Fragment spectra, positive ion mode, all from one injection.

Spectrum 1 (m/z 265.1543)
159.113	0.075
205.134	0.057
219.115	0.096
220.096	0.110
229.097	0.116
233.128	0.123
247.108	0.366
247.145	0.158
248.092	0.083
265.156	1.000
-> Small ions: 159.113 C7H15N2O2+. Formula: undetermined. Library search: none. Eluted at 2.8 min.

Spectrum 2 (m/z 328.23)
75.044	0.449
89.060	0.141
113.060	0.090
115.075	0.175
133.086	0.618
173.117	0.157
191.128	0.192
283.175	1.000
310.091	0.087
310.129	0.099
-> Small ions: 115.075 C6H11O2+, 113.060 C6H9O2+, 89.060 C4H9O2+, 75.044 C3H7O2+. Formula: undetermined. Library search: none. Eluted at 2.8 min.

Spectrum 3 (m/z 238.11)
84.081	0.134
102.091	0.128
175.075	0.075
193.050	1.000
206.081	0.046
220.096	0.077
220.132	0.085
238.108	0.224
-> Small ions: 102.091 C5H12NO+, 84.081 C5H10N+. Formula: undetermined. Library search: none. Eluted at 2.8 min.

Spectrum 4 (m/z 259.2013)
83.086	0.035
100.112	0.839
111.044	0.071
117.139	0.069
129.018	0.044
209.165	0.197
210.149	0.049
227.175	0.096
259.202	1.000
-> Small ions: 117.139 C6H17N2+, 100.112 C6H14N+. Formula: undetermined. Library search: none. Eluted at 2.8 min.

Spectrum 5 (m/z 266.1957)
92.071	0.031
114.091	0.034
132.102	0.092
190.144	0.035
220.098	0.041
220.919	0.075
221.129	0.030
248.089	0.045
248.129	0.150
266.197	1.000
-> Small ions: 132.102 C6H14NO2+, 92.071 C3H10NO2+. Formula: undetermined. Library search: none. Eluted at 2.8 min.

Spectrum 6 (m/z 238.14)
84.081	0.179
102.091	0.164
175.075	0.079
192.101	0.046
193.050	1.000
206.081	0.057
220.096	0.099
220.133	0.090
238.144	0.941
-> Small ions: 102.091 C5H12NO+, 84.081 C5H10N+. Formula: undetermined. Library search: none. Eluted at 2.8 min.

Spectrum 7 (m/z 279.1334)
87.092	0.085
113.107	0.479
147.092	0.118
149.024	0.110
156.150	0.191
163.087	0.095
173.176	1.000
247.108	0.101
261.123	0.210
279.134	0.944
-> Small ions: 147.092 C9H11N2+, 113.107 C6H13N2+, 87.092 C4H11N2+. Formula: undetermined. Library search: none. Eluted at 2.8 min.

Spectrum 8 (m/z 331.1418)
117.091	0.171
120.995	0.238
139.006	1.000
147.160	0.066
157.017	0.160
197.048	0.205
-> Small ions: 147.160 C6H19N4+, 117.091 C6H13O2+. Formula: undetermined. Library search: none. Eluted at 2.8 min.

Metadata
Source given for the study: environmental samples
Mass spectrometer: Q Exactive
Preparation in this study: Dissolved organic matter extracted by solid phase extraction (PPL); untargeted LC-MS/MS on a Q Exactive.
This injection: setting: coral reef incubation experiment; extract: solid phase extraction PPL; material: coral reef dissolved organic matter (PPL extract)
Project: Coral reef DOM - REACTOME Hawaii 2017
